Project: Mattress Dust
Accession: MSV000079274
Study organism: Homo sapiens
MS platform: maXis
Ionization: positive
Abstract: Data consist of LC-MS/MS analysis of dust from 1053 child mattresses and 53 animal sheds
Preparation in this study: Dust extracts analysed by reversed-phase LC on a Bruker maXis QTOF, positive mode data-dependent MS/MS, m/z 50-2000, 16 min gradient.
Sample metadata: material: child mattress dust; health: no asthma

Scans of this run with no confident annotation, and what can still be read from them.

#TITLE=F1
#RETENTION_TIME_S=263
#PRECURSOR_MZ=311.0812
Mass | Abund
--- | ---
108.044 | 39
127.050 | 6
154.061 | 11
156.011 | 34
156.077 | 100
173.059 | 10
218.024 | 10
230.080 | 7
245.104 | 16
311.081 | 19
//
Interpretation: Likely Sulfadimethoxine, COc1cc(NS(=O)(=O)c2ccc(N)cc2)nc(OC)n1 (C12H14N4O4S, [M+H]+). Estimated probability 0.77.
Ranked candidates for C12H14N4O4S [M+H]+: Sulfadimethoxine, COc1cc(NS(=O)(=O)c2ccc(N)cc2)nc(OC)n1 77%; sulphamoprine, COc1cc(OC)nc(NS(=O)(=O)c2ccc(N)cc2)n1 9%; Sulfadoxine, COc1ncnc(NS(=O)(=O)c2ccc(N)cc2)c1OC 5%; not listed 9%

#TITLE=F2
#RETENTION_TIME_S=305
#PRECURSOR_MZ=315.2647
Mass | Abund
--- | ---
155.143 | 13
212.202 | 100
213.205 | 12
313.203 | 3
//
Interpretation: [M+H]+ of C17H34N2O3; best candidate, uncertain: 2-[3-(decanoylamino)propyl-dimethylazaniumyl]acetate, CCCCCCCCCC(=O)NCCC[N+](C)(C)CC(=O)[O-]. Estimated probability 0.54.
Ranked candidates for C17H34N2O3 [M+H]+: 2-[3-(decanoylamino)propyl-dimethylazaniumyl]acetate, CCCCCCCCCC(=O)NCCC[N+](C)(C)CC(=O)[O-] 54%; not listed 46%

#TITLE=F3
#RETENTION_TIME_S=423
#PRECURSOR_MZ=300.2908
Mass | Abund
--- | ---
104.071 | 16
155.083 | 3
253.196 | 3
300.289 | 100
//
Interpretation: Ion formula probably C18H38NO2+. Estimated probability 0.70.

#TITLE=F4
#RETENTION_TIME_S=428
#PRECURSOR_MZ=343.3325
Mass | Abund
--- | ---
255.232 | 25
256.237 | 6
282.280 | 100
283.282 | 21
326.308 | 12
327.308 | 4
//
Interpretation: Losses from the precursor: NH3 to 326.308. Likely formula C20H42N2O2 ([M+H]+, ion C20H43N2O2+). Estimated probability 0.99.
Ranked candidates for C20H42N2O2 [M+H]+: N-[2-(2-hydroxyethylamino)ethyl]hexadecanamide, CCCCCCCCCCCCCCCC(=O)NCCNCCO 30%; CCCCCCCCCCCCCCCC(=O)N(CCN)CCO (in silico) 9%; not listed 61%

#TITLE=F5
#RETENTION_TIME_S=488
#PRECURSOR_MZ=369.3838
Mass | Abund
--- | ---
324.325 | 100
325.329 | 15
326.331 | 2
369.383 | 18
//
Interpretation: Losses from the precursor: C2H7N to 324.325. [M+H]+ of C23H48N2O; probably Stearamidopropyl dimethylamine, CCCCCCCCCCCCCCCCCC(=O)NCCCN(C)C or a near isomer. Estimated probability 0.80.
Ranked candidates for C23H48N2O [M+H]+: Stearamidopropyl dimethylamine, CCCCCCCCCCCCCCCCCC(=O)NCCCN(C)C 80%; not listed 20%

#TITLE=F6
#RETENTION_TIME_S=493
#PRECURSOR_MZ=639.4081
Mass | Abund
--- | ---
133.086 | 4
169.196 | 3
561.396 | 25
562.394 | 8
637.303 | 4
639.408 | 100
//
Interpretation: Ion formula probably C33H60NaO10+. A better scan would help confirm this.

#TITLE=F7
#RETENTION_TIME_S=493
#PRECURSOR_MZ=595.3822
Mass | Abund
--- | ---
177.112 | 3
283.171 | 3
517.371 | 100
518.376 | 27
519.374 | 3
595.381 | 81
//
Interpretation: Ion formula probably C33H55O9+. A better scan would help confirm this.

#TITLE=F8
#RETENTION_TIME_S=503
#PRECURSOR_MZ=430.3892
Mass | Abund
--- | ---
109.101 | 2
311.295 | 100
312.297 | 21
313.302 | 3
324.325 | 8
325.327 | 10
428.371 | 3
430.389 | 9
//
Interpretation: Peaks explained: 324.325 C21H42NO+, 311.295 C20H39O2+. [M]+ of C25H52NO4; a weak lead is bis(2-hydroxyethyl)-methyl-(2-octadecanoyloxyethyl)azanium, CCCCCCCCCCCCCCCCCC(=O)OCC[N+](C)(CCO)CCO or something close to it. Estimated probability 0.61.
Ranked candidates: bis(2-hydroxyethyl)-methyl-(2-octadecanoyloxyethyl)azanium, CCCCCCCCCCCCCCCCCC(=O)OCC[N+](C)(CCO)CCO as [M]+ 61%; 2-(2-prop-2-enoxyethoxy)ethyl octadecanoate, C=CCOCCOCCOC(=O)CCCCCCCCCCCCCCCCC as [M+NH4]+ 4%; 2-[2-[2-(methylamino)ethoxy]ethoxy]ethyl octadecanoate, CCCCCCCCCCCCCCCCCC(=O)OCCOCCOCCNC as [M+H]+ 3%; not listed 32%

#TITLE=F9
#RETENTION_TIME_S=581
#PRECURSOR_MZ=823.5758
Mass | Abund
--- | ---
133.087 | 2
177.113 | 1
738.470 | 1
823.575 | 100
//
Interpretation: Likely formula C41H84O14 ([M+Na]+, ion C41H84NaO14+). Class: Organooxygen compounds. Another ion of the same compound would help confirm this. Estimated probability 0.80.

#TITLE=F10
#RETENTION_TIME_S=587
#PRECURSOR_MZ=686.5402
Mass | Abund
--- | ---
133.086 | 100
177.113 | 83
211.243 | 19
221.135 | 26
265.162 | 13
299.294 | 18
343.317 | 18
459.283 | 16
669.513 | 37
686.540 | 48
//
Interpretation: Losses from the precursor: NH3 to 669.513. Likely formula C35H72O11 ([M+NH4]+, ion C35H76NO11+). A better scan would help confirm this. Estimated probability 0.77.
Ranked candidates for C35H72O11 [M+NH4]+: CCCCCCCCCCCCCCCOCCOCCOCCOCCOCCOCCOCCOCCOCCOCCO 33%; not listed 67%

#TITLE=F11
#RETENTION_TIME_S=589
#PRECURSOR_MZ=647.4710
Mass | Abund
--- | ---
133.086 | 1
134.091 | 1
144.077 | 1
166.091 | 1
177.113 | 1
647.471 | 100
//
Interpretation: Likely formula C33H68O10 ([M+Na]+, ion C33H68NaO10+). A better scan would help confirm this. Estimated probability 0.71.
Ranked candidates for C33H68O10 [M+Na]+: CCCCCCCCCCCCCCCOCCOCCOCCOCCOCCOCCOCCOCCOCCO 15%; CCCCCCCCCCCCOCC(C)OCC(C)OCC(C)OCCOCCOCCOCCOCCOCCO 6%; CCCCCCCCCCCCCOCCOCCOCCOCCOCCOCCOCCOCCOCCOCC 5%; not listed 74%

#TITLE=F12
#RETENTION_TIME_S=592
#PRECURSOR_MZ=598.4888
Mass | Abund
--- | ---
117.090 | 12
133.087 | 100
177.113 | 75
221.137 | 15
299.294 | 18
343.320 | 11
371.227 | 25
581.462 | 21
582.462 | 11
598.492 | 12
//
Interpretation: Losses from the precursor: NH3 to 581.462. Main product ions: 581.462 C31H65O9+, 371.227 C16H35O9+, 299.294 C19H39O2+. [M+NH4]+ of C31H64O9; a weak lead is CCCCCCCCCCCCCCCOCCOCCOCCOCCOCCOCCOCCOCCO or something close to it. Estimated probability 0.51.
Ranked candidates for C31H64O9 [M+NH4]+: CCCCCCCCCCCCCCCOCCOCCOCCOCCOCCOCCOCCOCCO 41%; not listed 59%

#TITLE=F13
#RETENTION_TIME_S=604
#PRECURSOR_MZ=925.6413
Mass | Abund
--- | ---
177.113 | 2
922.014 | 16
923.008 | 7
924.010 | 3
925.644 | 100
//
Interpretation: Ion formula probably C46H94NaO16+. Another ion of the same compound would help confirm this.

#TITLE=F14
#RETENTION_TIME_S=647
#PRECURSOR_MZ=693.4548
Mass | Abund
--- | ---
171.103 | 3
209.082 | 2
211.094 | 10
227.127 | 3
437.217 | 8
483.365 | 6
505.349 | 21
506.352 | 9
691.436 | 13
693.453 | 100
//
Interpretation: Ion formula probably C37H66NaO10+.

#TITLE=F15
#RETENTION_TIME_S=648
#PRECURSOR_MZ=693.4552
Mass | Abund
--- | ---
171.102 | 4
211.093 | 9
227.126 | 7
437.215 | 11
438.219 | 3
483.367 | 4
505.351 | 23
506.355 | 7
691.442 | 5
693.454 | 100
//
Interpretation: Ion formula probably C37H66NaO10+.
